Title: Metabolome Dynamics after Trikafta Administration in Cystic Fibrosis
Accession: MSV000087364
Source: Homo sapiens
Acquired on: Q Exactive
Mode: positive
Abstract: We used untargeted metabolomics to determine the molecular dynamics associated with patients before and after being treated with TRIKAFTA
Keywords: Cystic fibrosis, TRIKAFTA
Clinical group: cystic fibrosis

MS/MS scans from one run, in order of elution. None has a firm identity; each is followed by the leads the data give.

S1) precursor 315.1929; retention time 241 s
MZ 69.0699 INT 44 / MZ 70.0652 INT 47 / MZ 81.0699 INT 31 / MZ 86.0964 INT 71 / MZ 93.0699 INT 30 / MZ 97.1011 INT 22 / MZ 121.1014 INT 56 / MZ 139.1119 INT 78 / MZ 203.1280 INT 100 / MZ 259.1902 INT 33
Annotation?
Ion formula probably C15H27N2O5+. Another ion of the same compound would help confirm this. Confidence 0.78.
Annotated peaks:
- m/z 69.0699 C5H9+
- m/z 70.0652 C4H8N+
- m/z 81.0699 C6H9+
- m/z 86.0964 C5H12N+
- m/z 93.0699 C7H9+
- m/z 97.1011 C7H13+
- m/z 121.1014 C9H13+
- m/z 139.1119 C9H15O+
- m/z 203.1280 C10H19O4+
- m/z 259.1902 C14H27O4+ (CN2O lost)

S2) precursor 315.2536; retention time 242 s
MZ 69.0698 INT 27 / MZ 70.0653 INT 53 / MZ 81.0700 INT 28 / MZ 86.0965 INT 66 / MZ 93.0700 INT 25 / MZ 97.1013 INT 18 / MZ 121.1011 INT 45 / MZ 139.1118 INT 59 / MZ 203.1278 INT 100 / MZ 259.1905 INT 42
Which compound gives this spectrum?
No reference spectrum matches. No confident formula. Mass differences fit C4H8 to 259.1905. By mass alone: 139.1118 C9H15O+, 97.1013 C7H13+, 93.0700 C7H9+, 86.0965 C5H12N+, 81.0700 C6H9+, 70.0653 C4H8N+, 69.0698 C5H9+.

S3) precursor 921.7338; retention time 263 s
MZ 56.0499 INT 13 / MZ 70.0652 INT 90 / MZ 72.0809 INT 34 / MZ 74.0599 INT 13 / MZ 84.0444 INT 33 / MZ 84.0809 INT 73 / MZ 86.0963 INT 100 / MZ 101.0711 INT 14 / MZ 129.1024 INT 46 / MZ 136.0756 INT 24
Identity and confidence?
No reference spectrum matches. No confident formula. By mass alone: 136.0756 C8H10NO+, 129.1024 C6H13N2O+, 101.0711 C4H9N2O+, 86.0963 C5H12N+, 84.0809 C5H10N+, 84.0444 C4H6NO+, 74.0599 C3H8NO+, 72.0809 C4H10N+, 70.0652 C4H8N+, 56.0499 C3H6N+.

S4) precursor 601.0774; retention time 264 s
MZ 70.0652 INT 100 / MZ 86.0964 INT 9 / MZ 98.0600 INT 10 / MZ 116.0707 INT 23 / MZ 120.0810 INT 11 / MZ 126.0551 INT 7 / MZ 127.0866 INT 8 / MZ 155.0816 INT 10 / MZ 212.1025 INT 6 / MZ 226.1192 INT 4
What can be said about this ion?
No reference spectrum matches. No confident formula. By mass alone: 155.0816 C7H11N2O2+, 127.0866 C6H11N2O+, 126.0551 C6H8NO2+, 120.0810 C8H10N+, 116.0707 C5H10NO2+, 98.0600 C5H8NO+, 86.0964 C5H12N+, 70.0652 C4H8N+.

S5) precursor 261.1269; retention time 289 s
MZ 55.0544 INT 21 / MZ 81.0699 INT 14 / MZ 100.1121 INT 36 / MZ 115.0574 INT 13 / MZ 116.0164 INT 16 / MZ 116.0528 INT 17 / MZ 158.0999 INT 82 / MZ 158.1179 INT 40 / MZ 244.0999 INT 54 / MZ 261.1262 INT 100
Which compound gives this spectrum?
Tentatively 2-[(2-pentyl-1,3-thiazolidine-4-carbonyl)amino]acetic acid, CCCCCC1NC(C(=O)NCC(=O)O)CS1 or a related isomer (C11H20N2O3S, [M+H]+). Likely class: Carboxylic acids and derivatives. Confidence 0.65.
Annotated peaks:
- m/z 55.0544 C4H7+
- m/z 81.0699 C6H9+
- m/z 100.1121 C6H14N+
- m/z 115.0574 C6H11S+
- m/z 116.0164 C4H6NOS+
- m/z 116.0528 C5H10NS+
- m/z 158.0999 C8H16NS+
- m/z 158.1179 C8H16NO2+
- m/z 244.0999 C11H18NO3S+ (NH3 lost)
- m/z 261.1262 C11H21N2O3S+ (precursor)
Possible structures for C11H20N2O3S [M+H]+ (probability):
- 2-[(2-pentyl-1,3-thiazolidine-4-carbonyl)amino]acetic acid, CCCCCC1NC(C(=O)NCC(=O)O)CS1 0.65
- other 0.35

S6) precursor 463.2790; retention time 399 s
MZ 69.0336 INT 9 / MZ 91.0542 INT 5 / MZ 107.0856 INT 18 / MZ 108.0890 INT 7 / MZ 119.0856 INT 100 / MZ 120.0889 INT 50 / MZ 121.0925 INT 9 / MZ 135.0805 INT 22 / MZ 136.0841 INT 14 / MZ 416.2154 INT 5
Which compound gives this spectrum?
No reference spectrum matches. No confident formula. By mass alone: 135.0805 C9H11O+, 119.0856 C9H11+, 107.0856 C8H11+, 69.0336 C4H5O+.

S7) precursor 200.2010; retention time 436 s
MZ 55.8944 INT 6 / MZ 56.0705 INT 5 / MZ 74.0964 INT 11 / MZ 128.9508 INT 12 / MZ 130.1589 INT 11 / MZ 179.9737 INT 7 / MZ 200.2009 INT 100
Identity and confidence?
Likely formula C12H25NO ([M+H]+, ion C12H26NO+).
